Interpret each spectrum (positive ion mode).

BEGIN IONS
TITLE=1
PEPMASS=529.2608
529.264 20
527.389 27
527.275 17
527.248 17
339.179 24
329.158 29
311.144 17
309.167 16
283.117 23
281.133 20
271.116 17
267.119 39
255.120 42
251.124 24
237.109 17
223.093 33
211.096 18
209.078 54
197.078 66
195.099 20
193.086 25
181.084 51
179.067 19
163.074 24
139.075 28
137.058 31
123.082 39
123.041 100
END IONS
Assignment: Formula candidates: C24H42NaO11+ (score 0.09, explains 96%). It comes off at 555 s.

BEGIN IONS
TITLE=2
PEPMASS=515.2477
513.269 38
325.160 32
311.150 26
283.263 33
283.117 30
271.118 25
267.120 49
265.104 25
255.122 46
253.141 30
253.104 26
251.128 38
237.110 53
223.093 33
209.078 48
197.077 64
195.101 45
193.083 29
183.062 34
181.084 66
179.105 30
169.087 21 C9H13O3+
139.075 25 C8H11O2+
137.058 68
135.080 25 C9H11O+
123.082 42 C8H11O+
123.042 100
95.087 21 C7H11+
END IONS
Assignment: Tentative composition C21H35N6O9+. This spectrum alone may not be enough to confirm it. Confidence 0.54. It comes off at 582 s.

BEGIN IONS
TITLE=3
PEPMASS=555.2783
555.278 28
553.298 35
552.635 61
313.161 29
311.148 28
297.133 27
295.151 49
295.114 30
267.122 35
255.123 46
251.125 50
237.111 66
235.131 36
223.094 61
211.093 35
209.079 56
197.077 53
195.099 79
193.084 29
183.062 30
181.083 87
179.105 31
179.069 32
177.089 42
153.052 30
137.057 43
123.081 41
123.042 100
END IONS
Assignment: Formula candidates: C26H44NaO11+ (score 0.09, explains 90%). It comes off at 584 s.

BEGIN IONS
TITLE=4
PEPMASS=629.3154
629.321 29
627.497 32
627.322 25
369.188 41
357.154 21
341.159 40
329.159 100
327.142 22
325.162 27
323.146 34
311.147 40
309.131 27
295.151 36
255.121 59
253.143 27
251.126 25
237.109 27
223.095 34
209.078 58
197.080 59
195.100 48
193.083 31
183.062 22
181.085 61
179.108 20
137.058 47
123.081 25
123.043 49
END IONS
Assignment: Formula candidates: C29H50NaO13+ (score 0.11, explains 96%). It comes off at 605 s.

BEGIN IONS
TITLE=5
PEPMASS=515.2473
513.413 29
513.268 40
512.504 19
283.265 20
281.137 19
267.121 26
256.264 21
255.120 62
253.102 23
237.109 44
211.094 18
209.079 68
197.079 33
195.100 42
193.085 23
183.064 25
181.084 52
179.105 18
179.068 18
165.052 19
163.074 23 C6H7N6+
139.074 27
138.066 23 C6H8N3O+
137.059 47
123.081 32 C8H11O+
123.042 100
121.102 18 C9H13+
121.063 27 C3H9N2O3+
END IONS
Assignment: Tentative composition C21H35N6O9+. This spectrum alone may not be enough to confirm it. Confidence 0.55. It comes off at 589 s.

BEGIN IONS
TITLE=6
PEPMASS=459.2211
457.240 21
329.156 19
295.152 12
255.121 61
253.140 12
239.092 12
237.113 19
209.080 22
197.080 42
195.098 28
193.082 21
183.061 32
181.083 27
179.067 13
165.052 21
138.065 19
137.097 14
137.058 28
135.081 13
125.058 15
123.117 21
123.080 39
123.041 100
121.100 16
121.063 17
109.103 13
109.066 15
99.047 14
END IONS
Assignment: Low-mass fragments fit 109.103 C8H13+. Formula candidates: C20H36NaO10+ (score 0.09, explains 90%). It comes off at 584 s.

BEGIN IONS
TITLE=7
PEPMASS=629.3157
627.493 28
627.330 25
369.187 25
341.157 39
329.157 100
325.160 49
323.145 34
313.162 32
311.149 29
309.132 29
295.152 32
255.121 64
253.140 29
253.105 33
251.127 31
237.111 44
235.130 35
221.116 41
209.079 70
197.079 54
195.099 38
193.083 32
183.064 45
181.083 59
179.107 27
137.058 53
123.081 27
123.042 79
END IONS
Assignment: Formula candidates: C29H50NaO13+ (score 0.11, explains 100%). It comes off at 600 s.

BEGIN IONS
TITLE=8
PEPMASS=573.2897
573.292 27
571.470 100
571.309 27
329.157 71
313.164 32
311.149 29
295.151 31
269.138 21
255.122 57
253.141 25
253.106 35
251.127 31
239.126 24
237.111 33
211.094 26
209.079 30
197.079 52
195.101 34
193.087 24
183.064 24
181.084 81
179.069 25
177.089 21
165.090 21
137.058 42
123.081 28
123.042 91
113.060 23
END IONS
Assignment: No annotation. It comes off at 602 s.

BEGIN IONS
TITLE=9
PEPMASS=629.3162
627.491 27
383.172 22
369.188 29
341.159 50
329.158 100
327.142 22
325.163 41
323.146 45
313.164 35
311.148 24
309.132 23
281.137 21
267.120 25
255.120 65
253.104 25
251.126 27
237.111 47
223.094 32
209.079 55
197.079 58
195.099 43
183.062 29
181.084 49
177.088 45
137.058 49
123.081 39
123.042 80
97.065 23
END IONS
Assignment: Formula candidates: C29H50NaO13+ (score 0.10, explains 96%). It comes off at 606 s.

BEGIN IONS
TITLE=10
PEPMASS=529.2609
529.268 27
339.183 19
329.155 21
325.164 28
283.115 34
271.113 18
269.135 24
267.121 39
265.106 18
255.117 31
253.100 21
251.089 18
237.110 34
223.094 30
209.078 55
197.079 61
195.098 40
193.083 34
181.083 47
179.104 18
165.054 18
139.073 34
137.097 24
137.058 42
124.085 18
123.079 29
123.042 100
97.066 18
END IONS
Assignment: Low-mass fragments fit 97.066 C6H9O+. Formula candidates: C24H42NaO11+ (score 0.11, explains 100%). It comes off at 561 s.

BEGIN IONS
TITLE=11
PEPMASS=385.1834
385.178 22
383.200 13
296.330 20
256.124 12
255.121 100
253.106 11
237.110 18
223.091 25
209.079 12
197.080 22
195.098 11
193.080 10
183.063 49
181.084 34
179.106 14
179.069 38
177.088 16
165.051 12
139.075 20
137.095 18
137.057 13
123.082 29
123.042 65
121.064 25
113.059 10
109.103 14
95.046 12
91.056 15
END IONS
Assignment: Low-mass fragments fit 123.082 C8H11O+, 109.103 C8H13+. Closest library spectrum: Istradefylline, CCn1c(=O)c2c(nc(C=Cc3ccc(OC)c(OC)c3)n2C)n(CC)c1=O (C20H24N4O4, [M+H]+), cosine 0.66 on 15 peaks; too weak to name it. It comes off at 566 s.

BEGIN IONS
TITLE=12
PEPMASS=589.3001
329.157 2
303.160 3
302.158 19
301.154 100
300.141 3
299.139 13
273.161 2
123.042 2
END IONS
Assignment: [M+H]+ of C33H40N4O6; a weak lead is CCC1=C(C)C(=O)NC1=Cc1[nH]c(Cc2[nH]c(CC3=NC(=O)C(C)=C3CC)c(CCC(=O)O)c2C)c(C)c1CCC(=O)O or something close to it. Likely class: Tetrapyrroles and derivatives. Confidence 0.51. It comes off at 566 s.
Ranked candidates for C33H40N4O6 [M+H]+: CCC1=C(C)C(=Cc2[nH]c(Cc3[nH]c(C=C4NC(=O)C(CC)=C4C)c(C)c3CCC(=O)O)c(CCC(=O)O)c2C)NC1=O, p=0.25 | CCC1=C(C)C(=Cc2[nH]c(Cc3[nH]c(C=C4NC(=O)C(C)=C4CC)c(C)c3CCC(=O)O)c(CCC(=O)O)c2C)NC1=O, p=0.20 | CCC1=C(C)C(=O)N=C1Cc1[nH]c(Cc2[nH]c(CC3=NC(=O)C(C)=C3CC)c(C)c2CCC(=O)O)c(CCC(=O)O)c1C, p=0.06 | CCC1=C(C)C(=O)NC1=Cc1[nH]c(Cc2[nH]c(CC3=NC(=O)C(C)=C3CC)c(CCC(=O)O)c2C)c(C)c1CCC(=O)O, p=0.04 | other, p=0.45

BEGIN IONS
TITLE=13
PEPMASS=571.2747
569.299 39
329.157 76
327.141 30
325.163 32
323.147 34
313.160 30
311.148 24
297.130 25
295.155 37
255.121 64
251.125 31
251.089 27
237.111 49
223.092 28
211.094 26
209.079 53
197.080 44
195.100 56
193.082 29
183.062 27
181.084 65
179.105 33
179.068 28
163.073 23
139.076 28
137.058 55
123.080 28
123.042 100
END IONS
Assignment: No confident match or formula. It comes off at 605 s.

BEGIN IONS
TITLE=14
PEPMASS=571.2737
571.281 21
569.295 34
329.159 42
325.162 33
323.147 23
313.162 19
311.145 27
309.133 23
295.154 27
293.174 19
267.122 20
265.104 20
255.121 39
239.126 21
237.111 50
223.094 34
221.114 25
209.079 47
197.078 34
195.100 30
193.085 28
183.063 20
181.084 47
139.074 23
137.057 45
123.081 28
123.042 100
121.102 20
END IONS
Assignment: Low-mass fragments fit 121.102 C9H13+. Formula candidates: C26H44NaO12+ (score 0.09, explains 95%). It comes off at 574 s.

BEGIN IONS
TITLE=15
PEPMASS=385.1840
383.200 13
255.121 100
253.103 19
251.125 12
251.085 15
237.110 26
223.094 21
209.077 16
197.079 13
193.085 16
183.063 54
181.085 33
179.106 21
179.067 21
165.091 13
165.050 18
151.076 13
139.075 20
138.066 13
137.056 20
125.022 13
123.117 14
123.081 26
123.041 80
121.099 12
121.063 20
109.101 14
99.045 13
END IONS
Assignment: Low-mass fragments fit 123.117 C9H15+. It comes off at 599 s.

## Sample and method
Organism or sample type: Homo sapiens
Mass spectrometer: maXis
Extract: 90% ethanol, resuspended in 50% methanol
Material: feces (swab extract)
Method: C18 RP-UHPLC, positive ESI, Bruker maXis Impact HD
Project: feeding study
